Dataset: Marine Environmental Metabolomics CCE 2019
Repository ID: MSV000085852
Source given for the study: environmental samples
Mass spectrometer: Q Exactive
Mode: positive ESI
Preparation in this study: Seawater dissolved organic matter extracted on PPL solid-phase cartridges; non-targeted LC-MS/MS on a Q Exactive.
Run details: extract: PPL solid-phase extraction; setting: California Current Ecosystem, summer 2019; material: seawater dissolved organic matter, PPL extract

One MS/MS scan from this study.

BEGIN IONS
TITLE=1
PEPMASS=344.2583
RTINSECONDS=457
344.261 100 precursor
229.183 13 C16H23N+•
214.159 11 C15H20N+
326.177 4
176.107 4 C11H14NO+
314.230 3
105.070 3 C8H9+
309.170 3
249.149 3
231.180 3
263.165 2
237.180 2
305.224 2
165.091 2 C10H13O2+
291.159 2
91.055 2 C7H7+
117.070 2 C9H9+
79.055 2 C6H7+
295.155 1
107.086 1 C8H11+
277.143 1
173.096 1 C12H13O+
END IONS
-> Likely formula C22H33NO2 ([M+H]+, ion C22H34NO2+).
